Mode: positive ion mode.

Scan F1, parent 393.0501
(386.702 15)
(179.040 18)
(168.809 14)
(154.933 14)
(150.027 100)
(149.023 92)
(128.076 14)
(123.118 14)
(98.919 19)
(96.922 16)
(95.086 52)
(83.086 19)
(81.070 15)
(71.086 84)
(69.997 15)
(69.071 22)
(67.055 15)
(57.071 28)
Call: Fragments with one fitting formula: 123.118 C9H15+, 95.086 C7H11+, 83.086 C6H11+, 81.070 C6H9+, 71.086 C5H11+, 69.071 C5H9+, 67.055 C5H7+, 57.071 C4H9+. tR 30.5 min.

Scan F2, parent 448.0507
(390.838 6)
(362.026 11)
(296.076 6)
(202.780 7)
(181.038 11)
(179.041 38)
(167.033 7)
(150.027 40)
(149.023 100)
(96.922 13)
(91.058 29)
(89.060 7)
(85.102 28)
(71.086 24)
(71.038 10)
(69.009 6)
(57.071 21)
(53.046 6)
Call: Fragments with one fitting formula: 89.060 C4H9O2+, 85.102 C6H13+, 71.086 C5H11+, 69.009 C2HN2O+, 57.071 C4H9+. tR 30.0 min.

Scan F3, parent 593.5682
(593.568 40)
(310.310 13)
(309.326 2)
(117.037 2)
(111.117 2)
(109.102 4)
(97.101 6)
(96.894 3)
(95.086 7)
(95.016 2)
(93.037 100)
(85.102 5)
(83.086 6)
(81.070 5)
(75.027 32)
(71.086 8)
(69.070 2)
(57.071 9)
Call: Candidate ion formulas, none certain: C39H77OS+ (score 0.13, explains 80%). Fragments with one fitting formula: 97.101 C7H13+, 95.086 C7H11+, 83.086 C6H11+, 81.070 C6H9+, 71.086 C5H11+, 57.071 C4H9+. tR 30.1 min.

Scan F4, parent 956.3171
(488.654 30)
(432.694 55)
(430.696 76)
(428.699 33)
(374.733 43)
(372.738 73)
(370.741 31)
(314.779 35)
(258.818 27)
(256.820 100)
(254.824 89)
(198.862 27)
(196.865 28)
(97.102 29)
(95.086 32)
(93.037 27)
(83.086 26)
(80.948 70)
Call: Fragments with one fitting formula: 97.102 C7H13+, 95.086 C7H11+, 83.086 C6H11+. tR 30.0 min.

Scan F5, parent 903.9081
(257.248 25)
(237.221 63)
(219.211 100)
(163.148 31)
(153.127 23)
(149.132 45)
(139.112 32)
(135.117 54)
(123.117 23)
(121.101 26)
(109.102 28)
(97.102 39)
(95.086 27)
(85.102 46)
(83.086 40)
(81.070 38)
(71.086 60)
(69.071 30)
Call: Fragments with one fitting formula: 163.148 C12H19+, 149.132 C11H17+, 135.117 C10H15+, 123.117 C9H15+, 121.101 C9H13+, 109.102 C8H13+, 97.102 C7H13+, 95.086 C7H11+, 85.102 C6H13+, 83.086 C6H11+, 81.070 C6H9+, 71.086 C5H11+, 69.071 C5H9+. tR 31.2 min.

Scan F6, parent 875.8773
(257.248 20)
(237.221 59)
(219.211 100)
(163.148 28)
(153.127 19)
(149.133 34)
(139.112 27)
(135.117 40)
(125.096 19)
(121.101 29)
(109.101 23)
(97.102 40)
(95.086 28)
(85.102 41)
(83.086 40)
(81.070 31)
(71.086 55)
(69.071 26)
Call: Fragments with one fitting formula: 163.148 C12H19+, 149.133 C11H17+, 135.117 C10H15+, 125.096 C8H13O+, 121.101 C9H13+, 109.101 C8H13+, 97.102 C7H13+, 95.086 C7H11+, 85.102 C6H13+, 83.086 C6H11+, 81.070 C6H9+, 71.086 C5H11+, 69.071 C5H9+. tR 30.2 min.

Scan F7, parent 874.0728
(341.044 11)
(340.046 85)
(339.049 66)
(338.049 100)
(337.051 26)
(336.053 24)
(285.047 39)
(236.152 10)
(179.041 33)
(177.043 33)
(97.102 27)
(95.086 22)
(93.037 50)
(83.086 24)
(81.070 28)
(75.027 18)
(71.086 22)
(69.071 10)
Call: Fragments with one fitting formula: 97.102 C7H13+, 95.086 C7H11+, 83.086 C6H11+, 81.070 C6H9+, 71.086 C5H11+, 69.071 C5H9+. tR 30.3 min.

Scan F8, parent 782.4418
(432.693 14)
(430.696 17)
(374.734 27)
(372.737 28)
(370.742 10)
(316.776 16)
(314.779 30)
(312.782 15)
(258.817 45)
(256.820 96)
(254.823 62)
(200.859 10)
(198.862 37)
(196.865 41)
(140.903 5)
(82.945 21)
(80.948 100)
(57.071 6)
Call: Fragments with one fitting formula: 57.071 C4H9+. tR 30.8 min.

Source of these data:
Acquired on: Q Exactive
Run type: blank
Study: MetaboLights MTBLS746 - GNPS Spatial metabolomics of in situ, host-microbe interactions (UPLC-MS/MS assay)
